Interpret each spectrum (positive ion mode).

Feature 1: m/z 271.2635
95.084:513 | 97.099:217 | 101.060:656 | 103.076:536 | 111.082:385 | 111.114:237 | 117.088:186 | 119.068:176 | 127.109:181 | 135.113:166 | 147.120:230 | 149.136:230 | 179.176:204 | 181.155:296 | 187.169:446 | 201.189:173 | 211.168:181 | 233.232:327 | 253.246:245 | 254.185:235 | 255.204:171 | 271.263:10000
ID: Tentative composition C17H35O2+. Retention 7.8 min.

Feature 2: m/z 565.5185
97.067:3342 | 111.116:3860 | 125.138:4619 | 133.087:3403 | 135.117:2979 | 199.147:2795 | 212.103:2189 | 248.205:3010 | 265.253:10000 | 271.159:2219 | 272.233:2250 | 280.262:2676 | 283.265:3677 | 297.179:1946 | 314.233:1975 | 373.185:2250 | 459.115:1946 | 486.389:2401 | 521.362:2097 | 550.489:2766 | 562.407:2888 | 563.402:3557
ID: Tentative composition C36H69O4+. Much of the strong signal is not assigned to this ion. Retention 7.8 min.

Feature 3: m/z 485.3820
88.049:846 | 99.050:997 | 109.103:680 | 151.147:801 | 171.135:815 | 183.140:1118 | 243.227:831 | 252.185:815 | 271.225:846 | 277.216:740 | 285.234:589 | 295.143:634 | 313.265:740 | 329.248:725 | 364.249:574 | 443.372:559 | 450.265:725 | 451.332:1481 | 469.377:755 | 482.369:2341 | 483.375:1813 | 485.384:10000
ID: Ion formula C26H54NaO6+; adduct and structure open. This ion alone may not settle the call. Retention 8.0 min.

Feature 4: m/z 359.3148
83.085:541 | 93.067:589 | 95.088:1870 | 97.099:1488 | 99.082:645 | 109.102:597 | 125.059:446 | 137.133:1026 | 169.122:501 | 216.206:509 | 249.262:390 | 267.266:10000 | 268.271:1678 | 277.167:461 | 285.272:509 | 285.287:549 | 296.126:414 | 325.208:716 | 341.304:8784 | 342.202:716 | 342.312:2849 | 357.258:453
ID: A weak lead: MG 18:0, C21H42O4, [M+H]+. Confidence 0.66. Retention 7.9 min.
Annotated peaks: 83.085 C6H11+; 109.102 C8H13+; 125.059 C7H9O2+; 137.133 C10H17+; 169.122 C10H17O2+; 267.266 C18H35O+; 341.304 C21H41O3+

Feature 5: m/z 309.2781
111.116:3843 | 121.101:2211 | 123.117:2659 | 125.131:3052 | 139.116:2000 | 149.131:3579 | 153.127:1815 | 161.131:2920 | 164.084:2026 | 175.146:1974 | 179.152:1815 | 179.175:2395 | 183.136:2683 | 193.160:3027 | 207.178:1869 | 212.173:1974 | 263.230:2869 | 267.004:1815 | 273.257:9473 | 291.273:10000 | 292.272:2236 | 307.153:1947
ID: Ion formula C20H37O2+; adduct and structure open. Much of the strong signal is not assigned to this ion. Retention 7.9 min.

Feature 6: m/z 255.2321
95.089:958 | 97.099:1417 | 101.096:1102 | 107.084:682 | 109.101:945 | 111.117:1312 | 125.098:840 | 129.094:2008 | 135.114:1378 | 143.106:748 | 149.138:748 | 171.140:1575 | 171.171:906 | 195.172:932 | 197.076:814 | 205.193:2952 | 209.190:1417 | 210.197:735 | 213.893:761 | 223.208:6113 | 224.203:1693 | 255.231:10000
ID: Ion C16H31O2+, likely [M+H]+ of C16H30O2; structure open. Retention 7.9 min.

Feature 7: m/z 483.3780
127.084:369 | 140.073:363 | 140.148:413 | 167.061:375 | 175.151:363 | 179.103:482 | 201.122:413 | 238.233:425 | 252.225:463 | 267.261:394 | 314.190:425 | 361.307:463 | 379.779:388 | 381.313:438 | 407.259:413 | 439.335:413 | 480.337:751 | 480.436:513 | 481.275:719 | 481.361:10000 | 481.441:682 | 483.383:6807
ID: Tentative composition C30H52NaO3+. A better scan would help confirm this. Retention 7.9 min.

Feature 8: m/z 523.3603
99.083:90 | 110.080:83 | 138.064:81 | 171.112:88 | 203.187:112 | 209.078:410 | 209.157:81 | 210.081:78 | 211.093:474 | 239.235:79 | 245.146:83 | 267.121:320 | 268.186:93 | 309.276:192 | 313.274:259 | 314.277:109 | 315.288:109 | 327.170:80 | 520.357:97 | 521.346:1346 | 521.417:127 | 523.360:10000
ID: Tentative composition C28H52NaO7+. Confidence 0.58. Retention 7.8 min.
Annotated peaks: 209.078 C9H14NaO4+; 211.093 C9H16NaO4+; 239.235 C16H31O+; 309.276 C18H38NaO2+; 313.274 C19H37O3+; 315.288 C19H39O3+; 523.360 C28H52NaO7+ precursor

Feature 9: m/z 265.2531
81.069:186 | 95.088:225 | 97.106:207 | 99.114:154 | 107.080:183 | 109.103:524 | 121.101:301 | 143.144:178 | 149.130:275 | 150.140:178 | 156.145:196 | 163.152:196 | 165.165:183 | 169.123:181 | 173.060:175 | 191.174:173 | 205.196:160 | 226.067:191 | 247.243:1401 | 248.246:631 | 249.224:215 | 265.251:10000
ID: Ion formula C18H33O+; adduct and structure open. A better scan would help confirm this. Retention 7.8 min.

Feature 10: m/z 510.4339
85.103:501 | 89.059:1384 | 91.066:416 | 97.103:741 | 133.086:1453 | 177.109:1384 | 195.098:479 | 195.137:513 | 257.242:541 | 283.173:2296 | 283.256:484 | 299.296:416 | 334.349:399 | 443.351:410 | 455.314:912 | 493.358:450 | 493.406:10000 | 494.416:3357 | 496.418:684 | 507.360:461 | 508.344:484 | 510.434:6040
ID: Tentative composition C27H60NO7+. This ion alone may not settle the call. Confidence 0.64. Retention 7.7 min.
Annotated peaks: 195.137 C12H19O2+; 283.173 C12H27O7+; 493.406 C27H57O7+; 510.434 C27H60NO7+ precursor

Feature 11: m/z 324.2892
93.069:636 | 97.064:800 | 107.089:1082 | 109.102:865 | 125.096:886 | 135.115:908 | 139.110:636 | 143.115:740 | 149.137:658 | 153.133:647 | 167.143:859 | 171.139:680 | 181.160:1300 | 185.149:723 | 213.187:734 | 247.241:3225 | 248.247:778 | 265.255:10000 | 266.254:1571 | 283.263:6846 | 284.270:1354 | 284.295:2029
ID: Ion formula C20H38NO2+; adduct and structure open. Confidence 0.96. Retention 7.8 min.
Annotated peaks: 93.069 C7H9+; 97.064 C6H9O+; 109.102 C8H13+; 125.096 C8H13O+; 167.143 C11H19O+; 171.139 C10H19O2+; 181.160 C12H21O+; 247.241 C18H31+; 283.263 C18H35O2+

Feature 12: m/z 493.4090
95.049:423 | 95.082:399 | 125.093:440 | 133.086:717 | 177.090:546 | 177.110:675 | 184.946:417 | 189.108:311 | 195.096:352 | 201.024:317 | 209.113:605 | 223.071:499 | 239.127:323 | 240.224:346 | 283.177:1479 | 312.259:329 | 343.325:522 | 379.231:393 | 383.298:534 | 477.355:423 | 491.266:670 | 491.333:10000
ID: Ion formula C27H57O7+; adduct and structure open. A better scan would help confirm this. Much of the strong signal is not assigned to this ion. Retention 7.7 min.

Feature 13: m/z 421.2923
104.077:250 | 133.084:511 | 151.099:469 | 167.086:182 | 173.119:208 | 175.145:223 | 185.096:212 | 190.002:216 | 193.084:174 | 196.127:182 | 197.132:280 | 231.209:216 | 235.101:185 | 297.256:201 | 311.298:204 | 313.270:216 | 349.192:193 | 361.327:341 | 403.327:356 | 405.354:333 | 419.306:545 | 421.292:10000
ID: Tentative composition C23H42NaO5+. This ion alone may not settle the call. Retention 7.8 min.

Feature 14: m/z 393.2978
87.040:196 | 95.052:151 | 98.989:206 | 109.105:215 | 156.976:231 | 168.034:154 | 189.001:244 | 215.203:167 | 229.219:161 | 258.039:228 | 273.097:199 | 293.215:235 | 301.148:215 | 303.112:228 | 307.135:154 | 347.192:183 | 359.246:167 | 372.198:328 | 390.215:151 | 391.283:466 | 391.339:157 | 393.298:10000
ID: Tentative composition C24H41O4+. A better scan would help confirm this. Retention 7.7 min.

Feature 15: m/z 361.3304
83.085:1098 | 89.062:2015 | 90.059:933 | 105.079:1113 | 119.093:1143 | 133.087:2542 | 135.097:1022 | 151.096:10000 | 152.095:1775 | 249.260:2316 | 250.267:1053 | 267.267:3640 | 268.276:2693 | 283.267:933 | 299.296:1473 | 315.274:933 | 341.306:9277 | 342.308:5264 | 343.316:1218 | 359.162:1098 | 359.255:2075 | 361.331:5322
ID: Tentative composition C21H45O4+. Retention 7.8 min.

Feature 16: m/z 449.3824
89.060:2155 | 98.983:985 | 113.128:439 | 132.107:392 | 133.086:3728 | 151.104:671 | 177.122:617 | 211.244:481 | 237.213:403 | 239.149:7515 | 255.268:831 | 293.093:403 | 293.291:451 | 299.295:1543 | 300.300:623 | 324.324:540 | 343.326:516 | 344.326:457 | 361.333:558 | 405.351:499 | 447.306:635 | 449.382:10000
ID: Ion C25H53O6+, likely [M+H]+ of C25H52O6; structure open. Confidence 0.83. Retention 7.7 min.
Annotated peaks: 239.149 C10H23O6+; 255.268 C17H35O+; 299.295 C19H39O2+; 361.333 C21H45O4+; 449.382 C25H53O6+ precursor
Possible structures for C25H52O6 [M+H]+ (probability): CCCCCCCCCCCCCCCOCCOCCOCCOCCOCCO, p=20%; CCCCCCCCOCCOCCOCCOCCOCCOCCCCCCC, p=3%; none of these, p=77%

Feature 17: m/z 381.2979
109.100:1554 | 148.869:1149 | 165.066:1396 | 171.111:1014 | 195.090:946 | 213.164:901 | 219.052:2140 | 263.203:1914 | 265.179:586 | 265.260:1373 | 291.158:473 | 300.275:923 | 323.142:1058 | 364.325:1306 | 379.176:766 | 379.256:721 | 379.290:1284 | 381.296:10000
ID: Ion formula C21H42NaO4+; adduct and structure open. This ion alone may not settle the call. Retention 7.9 min.

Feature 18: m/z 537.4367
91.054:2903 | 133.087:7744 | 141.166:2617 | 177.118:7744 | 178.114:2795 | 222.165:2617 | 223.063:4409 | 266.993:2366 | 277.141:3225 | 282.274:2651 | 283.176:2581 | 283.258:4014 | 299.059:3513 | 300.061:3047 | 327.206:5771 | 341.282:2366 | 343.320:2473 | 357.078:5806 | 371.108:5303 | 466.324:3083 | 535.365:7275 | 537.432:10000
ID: Ion formula C29H61O8+; adduct and structure open. A better scan would help confirm this. Much of the strong signal is not assigned to this ion. Retention 7.7 min.

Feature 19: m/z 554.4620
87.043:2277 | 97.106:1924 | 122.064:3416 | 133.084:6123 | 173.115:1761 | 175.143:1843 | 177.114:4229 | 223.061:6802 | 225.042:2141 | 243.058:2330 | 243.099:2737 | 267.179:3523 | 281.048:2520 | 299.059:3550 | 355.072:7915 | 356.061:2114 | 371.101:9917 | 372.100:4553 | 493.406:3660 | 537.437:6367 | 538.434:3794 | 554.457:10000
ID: Neutral losses: NH3 to 537.437. By mass alone: 87.043 C4H7O2+. No confident formula. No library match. Retention 7.7 min.

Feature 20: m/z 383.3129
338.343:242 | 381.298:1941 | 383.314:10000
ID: Tentative composition C23H43O4+. A better scan would help confirm this. Retention 7.8 min.

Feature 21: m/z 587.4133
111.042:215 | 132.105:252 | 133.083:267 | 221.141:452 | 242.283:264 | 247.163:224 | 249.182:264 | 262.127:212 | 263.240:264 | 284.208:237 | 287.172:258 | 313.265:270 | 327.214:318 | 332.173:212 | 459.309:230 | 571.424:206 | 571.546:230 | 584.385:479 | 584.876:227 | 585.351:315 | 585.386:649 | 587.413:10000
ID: Tentative composition C30H60NaO9+. A better scan would help confirm this. Retention 7.7 min.

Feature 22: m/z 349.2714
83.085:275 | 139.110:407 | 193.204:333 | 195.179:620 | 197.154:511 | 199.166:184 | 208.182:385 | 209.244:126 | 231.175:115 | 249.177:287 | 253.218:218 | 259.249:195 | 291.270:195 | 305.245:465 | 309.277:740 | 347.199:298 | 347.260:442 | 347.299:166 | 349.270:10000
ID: Tentative composition C22H37O3+. A better scan would help confirm this. Retention 8.0 min.

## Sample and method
Sample origin: Homo sapiens
Mass spectrometer: maXis
Preparation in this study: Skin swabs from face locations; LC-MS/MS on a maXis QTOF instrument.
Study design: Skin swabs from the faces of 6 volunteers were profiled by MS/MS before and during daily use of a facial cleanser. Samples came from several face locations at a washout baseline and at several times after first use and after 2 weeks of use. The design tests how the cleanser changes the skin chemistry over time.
This injection: time: day 14, 88 hours after use; material: facial skin swab; treatment: Colgate facial cleanser
Dataset: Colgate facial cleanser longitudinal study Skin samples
